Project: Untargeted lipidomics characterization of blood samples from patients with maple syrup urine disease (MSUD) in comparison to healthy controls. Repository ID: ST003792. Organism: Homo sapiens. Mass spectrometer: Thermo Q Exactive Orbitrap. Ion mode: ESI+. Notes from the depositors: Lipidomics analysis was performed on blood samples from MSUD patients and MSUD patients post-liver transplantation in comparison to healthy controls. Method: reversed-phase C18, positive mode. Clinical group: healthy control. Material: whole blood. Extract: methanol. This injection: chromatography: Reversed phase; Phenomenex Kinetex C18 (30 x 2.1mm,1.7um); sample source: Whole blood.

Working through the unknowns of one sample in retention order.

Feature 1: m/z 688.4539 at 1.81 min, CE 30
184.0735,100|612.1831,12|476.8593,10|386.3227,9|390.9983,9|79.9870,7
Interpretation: Probably PS 30:1, C36H68NO10P, as [M+H-H2O]+.
Fragment ions: 184.0735 = C5H15NO4P+

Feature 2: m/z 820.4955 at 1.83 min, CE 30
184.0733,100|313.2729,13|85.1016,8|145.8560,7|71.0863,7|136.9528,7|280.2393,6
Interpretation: Small ions: 85.1016 C6H13+, 71.0863 C5H11+.

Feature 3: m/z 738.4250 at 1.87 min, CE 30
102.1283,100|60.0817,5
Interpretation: Small ions: 102.1283 C6H16N+. Candidate ion formulas, none certain: C35H64NO15+ (64% of fragment height).

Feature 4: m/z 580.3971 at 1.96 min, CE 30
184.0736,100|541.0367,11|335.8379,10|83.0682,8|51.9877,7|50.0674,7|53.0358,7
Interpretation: Probably PC 21:0, C29H58NO8P, as [M+H]+.
Fragment ions: 184.0736 = C5H15NO4P+

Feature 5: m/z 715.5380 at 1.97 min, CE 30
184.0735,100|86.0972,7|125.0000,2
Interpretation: Candidate ion formulas, none certain: C39H76N2O7P+ (100% of fragment height). If right, neutral C39H75N2O7P, [M+H]+. Assuming C39H76N2O7P+: main product ions: 184.0735 C5H15NO4P+, 86.0972 C5H12N+.

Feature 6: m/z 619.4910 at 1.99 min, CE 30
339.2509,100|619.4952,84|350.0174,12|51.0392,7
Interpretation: Best ion formula, uncertain: C36H68NaO6+.

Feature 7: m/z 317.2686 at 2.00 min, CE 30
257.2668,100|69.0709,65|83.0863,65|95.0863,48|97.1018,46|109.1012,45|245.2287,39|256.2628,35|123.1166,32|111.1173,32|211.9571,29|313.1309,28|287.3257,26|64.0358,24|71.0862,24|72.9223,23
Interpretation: Ion formula C18H37O4+; adduct and structure open. Likely class: Fatty Acyls.
Fragment ions: 245.2287 = C18H29+ | 123.1166 = C9H15+ | 111.1173 = C8H15+ | 109.1012 = C8H13+ | 97.1018 = C7H13+ | 95.0863 = C7H11+ | 83.0863 = C6H11+ | 71.0862 = C5H11+ | 69.0709 = C5H9+
Candidates for C18H36O4 [M+H]+, with the chance of each: 9,10-Dihydroxystearic acid, CCCCCCCCC(O)C(O)CCCCCCCC(=O)O (0.09) | 12,18-dihydroxyoctadecanoate, O=C(O)CCCCCCCCCCC(O)CCCCCCO (0.05) | 3,18-dihydroxyoctadecanoate, O=C(O)CC(O)CCCCCCCCCCCCCCCO (0.05) | something else (0.81)

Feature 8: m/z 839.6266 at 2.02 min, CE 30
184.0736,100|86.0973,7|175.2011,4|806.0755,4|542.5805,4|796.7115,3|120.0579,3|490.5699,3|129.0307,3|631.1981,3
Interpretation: Ion C47H88N2O8P+, likely [M+NH4]+ of C47H84NO8P; structure open. Likely class: Glycerophospholipids.
Fragment ions: 184.0736 = C5H15NO4P+ | 86.0973 = C5H12N+

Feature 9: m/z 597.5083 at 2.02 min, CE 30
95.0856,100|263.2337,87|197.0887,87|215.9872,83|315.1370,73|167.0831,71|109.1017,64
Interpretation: Best ion formula, uncertain: C36H69O6+.

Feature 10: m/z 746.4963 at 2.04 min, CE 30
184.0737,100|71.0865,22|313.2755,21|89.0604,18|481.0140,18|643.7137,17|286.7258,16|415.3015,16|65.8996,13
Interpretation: Ion C39H73NO10P+, likely [M+H]+ of C39H72NO10P; structure open. Likely class: Glycerophospholipids.
Fragment ions: 313.2755 = C19H37O3+ | 184.0737 = C5H15NO4P+ | 71.0865 = C5H11+

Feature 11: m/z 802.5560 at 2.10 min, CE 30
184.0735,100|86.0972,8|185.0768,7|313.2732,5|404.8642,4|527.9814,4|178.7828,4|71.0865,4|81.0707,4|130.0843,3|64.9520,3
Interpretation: Best ion formula, uncertain: C43H81NO10P+. The spectrum may be mixed.
Fragment ions: 184.0735 = C5H15NO4P+ | 86.0972 = C5H12N+

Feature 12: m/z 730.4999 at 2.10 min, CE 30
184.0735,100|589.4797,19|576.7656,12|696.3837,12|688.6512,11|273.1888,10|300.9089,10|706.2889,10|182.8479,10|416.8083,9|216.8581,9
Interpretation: Best ion formula, uncertain: C39H73NO9P+. A better scan would help confirm this.
Fragment ions: 589.4797 = C37H66O3P+ | 184.0735 = C5H15NO4P+

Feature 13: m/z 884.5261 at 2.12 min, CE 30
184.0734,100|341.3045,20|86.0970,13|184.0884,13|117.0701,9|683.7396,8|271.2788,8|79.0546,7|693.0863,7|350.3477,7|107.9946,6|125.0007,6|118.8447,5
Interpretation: Small ions: 117.0701 C9H9+, 86.0970 C5H12N+, 79.0546 C6H7+.

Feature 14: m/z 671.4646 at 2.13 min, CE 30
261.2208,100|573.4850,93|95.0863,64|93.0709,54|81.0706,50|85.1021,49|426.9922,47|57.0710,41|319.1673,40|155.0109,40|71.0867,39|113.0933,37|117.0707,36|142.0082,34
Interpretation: Best ion formula, uncertain: C37H68O8P+.
Fragment ions: 319.1673 = C15H28O5P+ | 155.0109 = C3H8O5P+ | 117.0707 = C9H9+ | 95.0863 = C7H11+ | 93.0709 = C7H9+ | 85.1021 = C6H13+ | 81.0706 = C6H9+ | 71.0867 = C5H11+ | 57.0710 = C4H9+

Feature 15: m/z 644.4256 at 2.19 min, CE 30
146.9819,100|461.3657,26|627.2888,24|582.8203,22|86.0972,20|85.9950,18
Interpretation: Probably PC 24:0, C32H64NO8P, as [M+Na]+.
Fragment ions: 461.3657 = C29H49O4+ | 146.9819 = C2H5NaO4P+ | 86.0972 = C5H12N+

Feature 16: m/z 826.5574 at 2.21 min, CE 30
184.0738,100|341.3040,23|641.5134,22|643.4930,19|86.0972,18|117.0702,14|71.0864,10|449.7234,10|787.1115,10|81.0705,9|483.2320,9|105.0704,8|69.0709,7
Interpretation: Best ion formula, uncertain: C43H82NNaO10P+. This ion alone may not settle the call. The spectrum may be mixed.
Fragment ions: 117.0702 = C9H9+ | 105.0704 = C8H9+ | 86.0972 = C5H12N+ | 81.0705 = C6H9+ | 71.0864 = C5H11+ | 69.0709 = C5H9+

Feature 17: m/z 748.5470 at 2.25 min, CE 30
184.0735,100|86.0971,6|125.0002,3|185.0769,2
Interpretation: Probably PC 32:1;O, C40H78NO9P, as [M+H]+.
Fragment ions: 184.0735 = C5H15NO4P+ | 86.0971 = C5H12N+

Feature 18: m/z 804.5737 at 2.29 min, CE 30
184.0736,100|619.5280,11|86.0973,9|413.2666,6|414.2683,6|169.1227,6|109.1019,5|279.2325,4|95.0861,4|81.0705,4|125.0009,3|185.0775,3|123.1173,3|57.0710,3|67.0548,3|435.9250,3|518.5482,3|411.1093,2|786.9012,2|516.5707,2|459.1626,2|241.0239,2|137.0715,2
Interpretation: Best ion formula, uncertain: C43H83NO10P+.
Fragment ions: 279.2325 = C18H31O2+ | 184.0736 = C5H15NO4P+ | 169.1227 = C10H17O2+ | 109.1019 = C8H13+ | 86.0973 = C5H12N+

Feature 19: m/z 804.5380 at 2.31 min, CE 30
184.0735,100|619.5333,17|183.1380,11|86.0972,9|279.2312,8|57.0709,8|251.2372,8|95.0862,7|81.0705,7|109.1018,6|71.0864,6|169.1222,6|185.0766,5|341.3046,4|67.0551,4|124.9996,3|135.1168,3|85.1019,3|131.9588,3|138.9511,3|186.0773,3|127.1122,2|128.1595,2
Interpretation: Small ions: 109.1018 C8H13+, 95.0862 C7H11+, 86.0972 C5H12N+, 81.0705 C6H9+, 71.0864 C5H11+.
